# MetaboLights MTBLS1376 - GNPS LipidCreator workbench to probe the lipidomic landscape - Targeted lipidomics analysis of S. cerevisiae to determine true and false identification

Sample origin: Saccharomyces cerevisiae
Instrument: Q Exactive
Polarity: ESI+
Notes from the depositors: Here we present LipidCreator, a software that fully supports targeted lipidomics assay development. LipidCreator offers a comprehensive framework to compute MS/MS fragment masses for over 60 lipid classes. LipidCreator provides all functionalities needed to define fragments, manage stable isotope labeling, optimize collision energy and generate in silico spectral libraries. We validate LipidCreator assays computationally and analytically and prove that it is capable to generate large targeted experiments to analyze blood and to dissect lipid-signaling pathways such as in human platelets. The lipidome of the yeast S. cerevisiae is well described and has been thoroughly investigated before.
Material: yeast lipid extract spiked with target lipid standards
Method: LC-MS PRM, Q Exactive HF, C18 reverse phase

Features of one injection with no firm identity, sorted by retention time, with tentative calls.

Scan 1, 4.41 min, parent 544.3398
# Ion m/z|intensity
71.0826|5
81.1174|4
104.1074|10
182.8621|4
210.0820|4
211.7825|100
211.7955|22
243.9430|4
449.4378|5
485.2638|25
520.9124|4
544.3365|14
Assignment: Best ion formula, uncertain: C28H51NO7P+. This scan alone may not settle the call. Much of the strong signal is not assigned to this ion.

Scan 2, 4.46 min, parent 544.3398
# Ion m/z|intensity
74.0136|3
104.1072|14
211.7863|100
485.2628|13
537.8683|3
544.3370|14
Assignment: Best ion formula, uncertain: C28H51NO7P+. This scan alone may not settle the call. Much of the strong signal is not assigned to this ion.

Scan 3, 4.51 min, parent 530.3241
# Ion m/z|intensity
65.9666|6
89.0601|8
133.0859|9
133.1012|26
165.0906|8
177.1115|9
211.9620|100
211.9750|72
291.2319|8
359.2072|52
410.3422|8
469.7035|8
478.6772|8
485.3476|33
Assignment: Fragments with one fitting formula: 133.1012 C10H13+, 133.0859 C6H13O3+, 89.0601 C4H9O2+. No confident formula. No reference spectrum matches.

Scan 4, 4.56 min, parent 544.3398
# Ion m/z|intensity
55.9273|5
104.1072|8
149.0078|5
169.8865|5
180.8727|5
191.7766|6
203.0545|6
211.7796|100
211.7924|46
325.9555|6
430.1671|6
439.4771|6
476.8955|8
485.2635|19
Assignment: Best ion formula, uncertain: C28H51NO7P+. This scan alone may not settle the call. Much of the strong signal is not assigned to this ion.

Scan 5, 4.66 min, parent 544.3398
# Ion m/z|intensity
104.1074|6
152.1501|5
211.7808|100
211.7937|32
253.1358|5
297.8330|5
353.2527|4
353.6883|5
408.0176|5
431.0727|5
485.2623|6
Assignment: Best ion formula, uncertain: C28H51NO7P+. This scan alone may not settle the call. Much of the strong signal is not assigned to this ion.

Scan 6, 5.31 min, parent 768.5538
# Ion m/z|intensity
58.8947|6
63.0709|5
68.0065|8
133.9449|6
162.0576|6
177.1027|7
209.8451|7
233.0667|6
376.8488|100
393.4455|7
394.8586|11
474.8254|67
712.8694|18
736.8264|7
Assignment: Best ion formula, uncertain: C43H79NO8P+. This scan alone may not settle the call. Much of the strong signal is not assigned to this ion.

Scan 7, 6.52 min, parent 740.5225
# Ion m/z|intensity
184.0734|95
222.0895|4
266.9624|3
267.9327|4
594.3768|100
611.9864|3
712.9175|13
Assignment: Best ion formula, uncertain: C41H75NO8P+. Much of the strong signal is not assigned to this ion.

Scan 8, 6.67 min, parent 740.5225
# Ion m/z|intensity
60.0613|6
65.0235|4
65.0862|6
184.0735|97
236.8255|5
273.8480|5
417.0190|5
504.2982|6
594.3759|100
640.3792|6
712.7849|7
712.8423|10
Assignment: Composition C41H75NO8P+; not identified further. Much of the strong signal is not assigned to this ion.

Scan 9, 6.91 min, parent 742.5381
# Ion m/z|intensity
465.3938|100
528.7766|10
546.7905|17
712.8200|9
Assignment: Best ion formula, uncertain: C41H77NO8P+. This scan alone may not settle the call.
Annotated peaks: m/z 465.3938 C29H53O4+

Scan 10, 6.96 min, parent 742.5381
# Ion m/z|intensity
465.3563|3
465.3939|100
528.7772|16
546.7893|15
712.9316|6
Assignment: Best ion formula, uncertain: C41H77NO8P+. This scan alone may not settle the call.
Annotated peaks: m/z 465.3939 C29H53O4+

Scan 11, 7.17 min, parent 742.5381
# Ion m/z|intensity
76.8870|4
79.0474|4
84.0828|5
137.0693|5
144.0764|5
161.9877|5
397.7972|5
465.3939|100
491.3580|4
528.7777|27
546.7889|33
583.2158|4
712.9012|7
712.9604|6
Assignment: Best ion formula, uncertain: C41H77NO8P+. The call may need more than this one scan.
Annotated peaks: m/z 465.3939 C29H53O4+

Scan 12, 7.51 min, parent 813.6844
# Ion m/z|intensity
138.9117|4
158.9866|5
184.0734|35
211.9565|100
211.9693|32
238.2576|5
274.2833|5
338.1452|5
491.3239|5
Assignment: Best ion formula, uncertain: C47H94N2O6P+. Much of the strong signal is not assigned to this ion.

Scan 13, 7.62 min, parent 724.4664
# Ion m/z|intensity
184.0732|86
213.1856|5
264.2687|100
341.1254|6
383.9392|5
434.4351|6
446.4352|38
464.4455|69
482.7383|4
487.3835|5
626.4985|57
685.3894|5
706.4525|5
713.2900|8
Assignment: Ranked ion formulas (unconfirmed): C36H70NO11S+ (score 0.83, explains 67%). If right, neutral C36H69NO11S, [M+H]+. If C36H70NO11S+: peaks explained: 626.4985 C36H68NO7+, 464.4455 C30H58NO2+, 446.4352 C30H56NO+, 434.4351 C29H56NO+, 264.2687 C18H34N+, 213.1856 C13H25O2+. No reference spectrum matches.

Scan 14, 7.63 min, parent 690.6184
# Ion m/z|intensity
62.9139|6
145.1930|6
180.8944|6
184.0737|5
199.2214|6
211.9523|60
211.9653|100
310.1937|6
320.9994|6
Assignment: Likely inorganic or metal-containing ion.

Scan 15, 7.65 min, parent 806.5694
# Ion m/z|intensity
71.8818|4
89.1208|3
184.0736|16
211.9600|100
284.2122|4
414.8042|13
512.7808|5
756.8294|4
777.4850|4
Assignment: Ion C46H81NO8P+, likely [M+H]+ of C46H80NO8P; structure open.
Annotated peaks: m/z 184.0736 C5H15NO4P+

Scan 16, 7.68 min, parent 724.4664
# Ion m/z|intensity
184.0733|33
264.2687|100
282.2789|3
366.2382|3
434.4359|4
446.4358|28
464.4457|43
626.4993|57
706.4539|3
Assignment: Ranked ion formulas (unconfirmed): C36H70NO11S+ (score 0.82, explains 75%). If right, neutral C36H69NO11S, [M+H]+. If C36H70NO11S+: assigned ions: 626.4993 C36H68NO7+, 464.4457 C30H58NO2+, 446.4358 C30H56NO+, 264.2687 C18H34N+. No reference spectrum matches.

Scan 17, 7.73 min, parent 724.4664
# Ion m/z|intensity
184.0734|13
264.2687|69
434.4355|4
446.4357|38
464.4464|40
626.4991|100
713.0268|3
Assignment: Likely the lipid SHexCer 30:1;O2 (C36H69NO11S, [M+H]+).
Annotated peaks: m/z 184.0734 C9H12O4+•; m/z 264.2687 C18H34N+; m/z 434.4355 C29H56NO+; m/z 446.4357 C30H56NO+; m/z 464.4464 C30H58NO2+; m/z 626.4991 C36H68NO7+ (loss of H2O4S)

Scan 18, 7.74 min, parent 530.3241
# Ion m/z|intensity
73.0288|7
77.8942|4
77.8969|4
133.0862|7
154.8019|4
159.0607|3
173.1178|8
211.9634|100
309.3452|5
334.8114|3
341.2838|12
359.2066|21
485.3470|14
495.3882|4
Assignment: Fragments with one fitting formula: 173.1178 C9H17O3+, 133.0862 C6H13O3+, 73.0288 C3H5O2+. No confident formula. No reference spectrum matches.

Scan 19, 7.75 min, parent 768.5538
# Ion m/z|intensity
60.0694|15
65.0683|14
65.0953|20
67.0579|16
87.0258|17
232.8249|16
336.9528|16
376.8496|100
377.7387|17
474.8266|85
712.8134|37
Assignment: Best ion formula, uncertain: C43H79NO8P+. This scan alone may not settle the call.

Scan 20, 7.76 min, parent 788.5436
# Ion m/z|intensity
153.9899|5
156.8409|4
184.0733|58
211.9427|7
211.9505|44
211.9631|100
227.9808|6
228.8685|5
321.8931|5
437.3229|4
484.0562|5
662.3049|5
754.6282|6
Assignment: Best ion formula, uncertain: C42H79NO10P+. This scan alone may not settle the call. Much of the strong signal is not assigned to this ion.

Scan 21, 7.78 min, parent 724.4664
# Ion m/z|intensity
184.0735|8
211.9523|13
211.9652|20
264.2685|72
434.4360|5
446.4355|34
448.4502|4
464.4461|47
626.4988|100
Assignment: Likely the lipid SHexCer 30:1;O2 (C36H69NO11S, [M+H]+).
Annotated peaks: m/z 264.2685 C18H34N+; m/z 434.4360 C29H56NO+; m/z 446.4355 C30H56NO+; m/z 464.4461 C30H58NO2+; m/z 626.4988 C36H68NO7+ (loss of H2O4S)

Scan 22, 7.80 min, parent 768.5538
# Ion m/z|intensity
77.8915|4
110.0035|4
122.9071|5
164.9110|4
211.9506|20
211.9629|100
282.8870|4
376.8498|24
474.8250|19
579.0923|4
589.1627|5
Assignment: Best ion formula, uncertain: C43H79NO8P+. This scan alone may not settle the call.

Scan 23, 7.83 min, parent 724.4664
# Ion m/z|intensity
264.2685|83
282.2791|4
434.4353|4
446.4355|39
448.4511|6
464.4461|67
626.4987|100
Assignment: Likely the lipid SHexCer 30:1;O2 (C36H69NO11S, [M+H]+).
Annotated peaks: m/z 264.2685 C18H34N+; m/z 282.2791 C18H36NO+; m/z 434.4353 C29H56NO+; m/z 446.4355 C30H56NO+; m/z 448.4511 C30H58NO+; m/z 464.4461 C30H58NO2+; m/z 626.4987 C36H68NO7+ (loss of H2O4S)

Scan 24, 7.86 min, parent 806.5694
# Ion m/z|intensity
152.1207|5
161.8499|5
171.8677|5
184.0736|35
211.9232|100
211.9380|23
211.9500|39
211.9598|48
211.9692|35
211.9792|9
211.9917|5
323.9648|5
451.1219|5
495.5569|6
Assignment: Composition C46H81NO8P+; not identified further. This scan alone may not settle the call. Much of the strong signal is not assigned to this ion.

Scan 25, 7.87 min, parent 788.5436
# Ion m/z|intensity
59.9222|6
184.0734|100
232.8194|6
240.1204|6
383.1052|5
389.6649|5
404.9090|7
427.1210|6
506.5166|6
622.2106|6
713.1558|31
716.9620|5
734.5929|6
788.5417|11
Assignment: Composition C42H79NO10P+; not identified further. This scan alone may not settle the call.
Annotated peaks: m/z 184.0734 C5H15NO4P+; m/z 788.5417 C42H79NO10P+ (precursor)

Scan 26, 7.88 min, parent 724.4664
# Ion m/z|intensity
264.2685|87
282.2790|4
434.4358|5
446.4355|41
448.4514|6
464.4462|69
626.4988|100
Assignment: Likely the lipid SHexCer 30:1;O2 (C36H69NO11S, [M+H]+).
Annotated peaks: m/z 264.2685 C18H34N+; m/z 434.4358 C29H56NO+; m/z 446.4355 C30H56NO+; m/z 448.4514 C30H58NO+; m/z 464.4462 C30H58NO2+; m/z 626.4988 C36H68NO7+ (loss of H2O4S)

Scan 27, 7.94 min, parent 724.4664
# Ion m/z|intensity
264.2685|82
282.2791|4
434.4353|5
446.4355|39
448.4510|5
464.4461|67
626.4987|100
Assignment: Likely the lipid SHexCer 30:1;O2 (C36H69NO11S, [M+H]+).
Annotated peaks: m/z 264.2685 C18H34N+; m/z 282.2791 C18H36NO+; m/z 434.4353 C29H56NO+; m/z 446.4355 C30H56NO+; m/z 448.4510 C30H58NO+; m/z 464.4461 C30H58NO2+; m/z 626.4987 C36H68NO7+ (loss of H2O4S)

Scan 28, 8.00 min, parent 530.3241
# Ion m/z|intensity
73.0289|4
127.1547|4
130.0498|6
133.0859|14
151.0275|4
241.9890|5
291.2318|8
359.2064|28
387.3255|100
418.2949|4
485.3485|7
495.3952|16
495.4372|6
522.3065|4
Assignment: Ranked ion formulas (unconfirmed): C27H49NO7P+ (score 0.76, explains 62%). If right, neutral C27H48NO7P, [M+H]+. If C27H49NO7P+: fragments: 418.2949 C25H40NO4+, 387.3255 C26H43O2+, 291.2318 C19H31O2+, 130.0498 C5H8NO3+, 73.0289 C3H5O2+. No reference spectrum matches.

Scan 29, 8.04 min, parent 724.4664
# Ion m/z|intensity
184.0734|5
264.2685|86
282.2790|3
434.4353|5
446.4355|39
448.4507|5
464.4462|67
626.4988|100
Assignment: Likely the lipid SHexCer 30:1;O2 (C36H69NO11S, [M+H]+).
Annotated peaks: m/z 264.2685 C18H34N+; m/z 434.4353 C29H56NO+; m/z 446.4355 C30H56NO+; m/z 448.4507 C30H58NO+; m/z 464.4462 C30H58NO2+; m/z 626.4988 C36H68NO7+ (loss of H2O4S)
